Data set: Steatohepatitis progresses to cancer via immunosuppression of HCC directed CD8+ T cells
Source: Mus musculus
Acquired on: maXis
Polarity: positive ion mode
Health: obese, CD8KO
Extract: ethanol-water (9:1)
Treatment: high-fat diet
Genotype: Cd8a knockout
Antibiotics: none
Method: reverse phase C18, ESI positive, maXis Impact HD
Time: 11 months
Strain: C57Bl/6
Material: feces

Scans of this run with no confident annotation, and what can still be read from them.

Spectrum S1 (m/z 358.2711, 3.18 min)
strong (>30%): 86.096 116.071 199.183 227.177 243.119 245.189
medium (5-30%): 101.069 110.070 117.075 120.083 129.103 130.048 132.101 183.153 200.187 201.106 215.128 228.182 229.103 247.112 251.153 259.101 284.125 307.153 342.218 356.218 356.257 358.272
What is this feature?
Ion C18H36N3O4+, likely [M+H]+ of C18H35N3O4; structure open. A better scan would help confirm this. (p = 0.92).
Peak formulas, by exact mass: 86.096: C5H12N+; 116.071: C5H10NO2+; 129.103: C6H13N2O+; 199.183: C11H23N2O+; 215.128: C11H19O4+; 227.177: C12H23N2O2+; 245.189: C12H25N2O3+; 358.272: C18H36N3O4+ precursor
Candidates for C18H35N3O4 [M+H]+, with the chance of each: Leu-leu-leu, CC(C)CC(N)C(=O)NC(CC(C)C)C(=O)NC(CC(C)C)C(=O)O, p=0.06; Ile-Ile-Ile, CCC(C)C(N)C(=O)NC(C(=O)NC(C(=O)O)C(C)CC)C(C)CC, p=0.04; none of these, p=0.90

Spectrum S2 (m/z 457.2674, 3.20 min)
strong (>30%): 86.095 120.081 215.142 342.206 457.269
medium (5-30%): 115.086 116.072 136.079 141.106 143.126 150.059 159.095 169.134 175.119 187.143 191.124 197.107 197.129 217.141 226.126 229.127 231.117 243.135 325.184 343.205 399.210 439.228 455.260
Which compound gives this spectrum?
Tentative composition C21H37N4O7+. A better scan would help confirm this. (p = 0.80).
Peak formulas, by exact mass: 116.072: C5H10NO2+; 120.081: C8H10N+; 169.134: C9H17N2O+; 175.119: C6H15N4O2+; 197.107: C13H13N2+; 197.129: C10H17N2O2+; 226.126: C15H16NO+; 231.117: C18H15+; 243.135: C11H19N2O4+; 342.206: C16H28N3O5+; 343.205: C20H27N2O3+; 457.269: C21H37N4O7+ precursor

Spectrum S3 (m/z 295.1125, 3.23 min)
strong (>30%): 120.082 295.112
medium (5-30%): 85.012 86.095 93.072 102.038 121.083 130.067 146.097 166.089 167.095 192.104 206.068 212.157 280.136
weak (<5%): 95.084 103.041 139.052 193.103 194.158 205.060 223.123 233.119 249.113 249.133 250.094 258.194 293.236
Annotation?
Ion C14H19N2O3S+, likely [M+H]+ of C14H18N2O3S; structure open. A better scan would help confirm this. (p = 0.86).
Peak formulas, by exact mass: 85.012: C4H5S+; 102.038: C4H8NS+; 120.082: C8H10N+; 130.067: C9H8N+; 139.052: C6H7N2O2+; 146.097: C10H12N+; 192.104: C11H14NO2+; 233.119: C14H17O3+ (H2N2S lost); 295.112: C14H19N2O3S+ precursor
Candidates for C14H18N2O3S [M+H]+, with the chance of each: CC1NC(C(=O)NC(Cc2ccccc2)C(=O)O)CS1, p=0.18; none of these, p=0.82

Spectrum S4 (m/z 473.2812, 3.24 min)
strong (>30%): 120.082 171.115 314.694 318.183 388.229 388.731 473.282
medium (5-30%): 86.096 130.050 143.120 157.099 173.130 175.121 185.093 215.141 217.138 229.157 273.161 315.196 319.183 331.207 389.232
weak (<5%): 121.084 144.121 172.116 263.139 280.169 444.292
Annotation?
Ion C25H37N4O5+, likely [M+H]+ of C25H36N4O5; structure open. A better scan would help confirm this. (p = 0.76).
Peak formulas, by exact mass: 86.096: C5H12N+; 120.082: C8H10N+; 130.050: C5H8NO3+; 143.120: C7H15N2O+; 157.099: C7H13N2O2+; 171.115: C8H15N2O2+; 173.130: C8H17N2O2+; 185.093: C8H13N2O3+; 215.141: C10H19N2O3+; 229.157: C11H21N2O3+; 273.161: C16H21N2O2+; 315.196: C20H27O3+; 318.183: C17H24N3O3+; 473.282: C25H37N4O5+ precursor
Candidates for C25H36N4O5 [M+H]+, with the chance of each: CCC(C)C(NC(=O)C1CCCN1C(=O)C(Cc1ccccc1)NC(=O)C1CCCN1)C(=O)O (in silico), p=0.14; none of these, p=0.86

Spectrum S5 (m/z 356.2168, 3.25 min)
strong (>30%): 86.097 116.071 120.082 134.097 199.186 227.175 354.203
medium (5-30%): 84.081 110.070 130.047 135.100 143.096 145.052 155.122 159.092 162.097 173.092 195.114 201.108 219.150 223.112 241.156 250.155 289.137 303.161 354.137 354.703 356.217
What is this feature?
Tentative composition C17H30N3O5+. (p = 0.80).
Peak formulas, by exact mass: 84.081: C5H10N+; 86.097: C5H12N+; 116.071: C5H10NO2+; 120.082: C8H10N+; 134.097: C9H12N+; 159.092: C10H11N2+; 173.092: C7H13N2O3+; 195.114: C10H15N2O2+; 219.150: C13H19N2O+; 223.112: C16H15O+; 227.175: C12H23N2O2+; 241.156: C12H21N2O3+; 250.155: C13H20N3O2+; 356.217: C17H30N3O5+ precursor

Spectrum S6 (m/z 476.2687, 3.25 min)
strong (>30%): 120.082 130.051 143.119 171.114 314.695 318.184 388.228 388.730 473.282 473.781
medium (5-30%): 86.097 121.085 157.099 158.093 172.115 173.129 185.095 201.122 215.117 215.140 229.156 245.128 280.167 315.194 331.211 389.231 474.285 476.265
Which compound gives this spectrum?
By mass alone: 130.051 C5H8NO3+, 120.082 C8H10N+, 86.097 C5H12N+. Often a marker: 120.082 (phenylalanine immonium), 86.097 (leucine or isoleucine immonium); isomers are possible. No confident formula. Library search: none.

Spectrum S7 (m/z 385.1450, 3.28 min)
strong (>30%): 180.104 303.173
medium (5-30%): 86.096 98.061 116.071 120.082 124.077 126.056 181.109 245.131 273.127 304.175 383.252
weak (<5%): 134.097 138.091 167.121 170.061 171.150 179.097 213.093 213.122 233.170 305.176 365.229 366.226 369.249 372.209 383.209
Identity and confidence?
By mass alone: 124.077 C7H10NO+, 120.082 C8H10N+, 116.071 C5H10NO2+, 86.096 C5H12N+. No confident formula. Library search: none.

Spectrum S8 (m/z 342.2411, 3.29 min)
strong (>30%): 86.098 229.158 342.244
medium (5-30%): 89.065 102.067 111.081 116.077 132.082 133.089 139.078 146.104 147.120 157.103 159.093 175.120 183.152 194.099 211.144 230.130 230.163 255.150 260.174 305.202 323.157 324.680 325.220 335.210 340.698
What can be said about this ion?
By mass alone: 132.082 C9H10N+, 86.098 C5H12N+. Often a marker: 86.098 (leucine or isoleucine immonium); isomers are possible. No confident formula. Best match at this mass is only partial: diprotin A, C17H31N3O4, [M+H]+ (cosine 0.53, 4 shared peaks).
